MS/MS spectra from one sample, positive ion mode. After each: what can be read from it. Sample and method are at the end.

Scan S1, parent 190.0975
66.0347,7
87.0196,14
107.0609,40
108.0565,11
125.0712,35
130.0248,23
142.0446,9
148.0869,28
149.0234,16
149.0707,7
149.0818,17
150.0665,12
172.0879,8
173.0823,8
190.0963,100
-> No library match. Candidate ion formulas, none certain: C10H12N3O+, score 0.89. The first would be C10H11N3O as [M+H]+. If C10H12N3O+: main product ions: 172.0879 C10H10N3+, 150.0665 C7H8N3O+, 149.0707 C8H9N2O+, 148.0869 C8H10N3+, 125.0712 C6H9N2O+, 108.0565 C5H6N3+, 107.0609 C6H7N2+, 66.0347 C4H4N+. Losses from the precursor: H2O to 172.0879, C2H2O to 148.0869. Elutes at 12.5 min.

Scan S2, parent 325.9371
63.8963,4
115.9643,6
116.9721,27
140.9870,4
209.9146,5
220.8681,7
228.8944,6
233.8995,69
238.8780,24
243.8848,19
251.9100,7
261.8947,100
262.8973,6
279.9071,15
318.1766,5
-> Reads as inorganic or metal-containing ion. Elutes at 12.7 min.

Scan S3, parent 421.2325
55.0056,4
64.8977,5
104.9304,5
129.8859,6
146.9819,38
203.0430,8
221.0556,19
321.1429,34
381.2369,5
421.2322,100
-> The ion is C18H39NaO7P+. A better scan would help confirm this. Elutes at 10.6 min.

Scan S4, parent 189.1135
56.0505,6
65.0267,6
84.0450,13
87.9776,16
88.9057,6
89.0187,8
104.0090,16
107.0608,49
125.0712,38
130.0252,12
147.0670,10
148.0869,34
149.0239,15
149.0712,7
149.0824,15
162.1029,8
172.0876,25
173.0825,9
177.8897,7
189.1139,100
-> Ion formula probably C10H13N4+. Elutes at 12.8 min.
Peak assignments: 56.0505 C3H6N+ | 65.0267 C4H3N+• | 107.0608 C6H7N2+ loss of C4H6N2 | 147.0670 C7H7N4+ loss of C3H6 | 148.0869 C8H10N3+ loss of C2H3N | 149.0824 C7H9N4+ loss of C3H4 | 162.1029 C9H12N3+ loss of HCN | 172.0876 C10H10N3+ loss of NH3 | 173.0825 C9H9N4+ loss of CH4 | 189.1139 C10H13N4+ precursor

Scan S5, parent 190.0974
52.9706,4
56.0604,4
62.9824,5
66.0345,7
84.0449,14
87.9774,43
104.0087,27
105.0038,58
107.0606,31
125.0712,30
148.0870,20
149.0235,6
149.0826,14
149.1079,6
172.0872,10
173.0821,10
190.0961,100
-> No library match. No formula scored well. Losses from the precursor: H2O to 172.0872, C2H2O to 148.0870. Fragments with one fitting formula: 172.0872 C10H10N3+, 149.0826 C7H9N4+, 148.0870 C8H10N3+, 107.0606 C6H7N2+, 84.0449 C4H6NO+, 66.0345 C4H4N+. Possible markers: 84.0449 (glutamate or glutamine fragment). Elutes at 13.0 min.

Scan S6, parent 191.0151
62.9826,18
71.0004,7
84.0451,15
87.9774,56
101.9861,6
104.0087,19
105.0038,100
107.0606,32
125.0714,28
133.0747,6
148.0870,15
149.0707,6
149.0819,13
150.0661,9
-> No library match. No formula scored well. Elutes at 13.2 min.

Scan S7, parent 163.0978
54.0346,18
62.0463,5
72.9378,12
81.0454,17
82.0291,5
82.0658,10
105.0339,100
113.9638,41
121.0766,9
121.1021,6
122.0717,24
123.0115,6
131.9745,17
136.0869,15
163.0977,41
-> Likely formula C8H10N4 ([M+H]+, ion C8H11N4+). Some main peaks are unassigned, so the spectrum may be mixed. Elutes at 10.8 min.

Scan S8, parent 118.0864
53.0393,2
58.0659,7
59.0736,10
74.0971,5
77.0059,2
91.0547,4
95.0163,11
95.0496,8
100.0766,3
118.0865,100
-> The ion is C5H12NO2+. Elutes at 10.8 min.

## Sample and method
Instrument: Q Exactive
Sample metadata: run type: blank; method: C18 RP UHPLC, Q Exactive, positive mode
Study: Lab Serum Samples 11122019
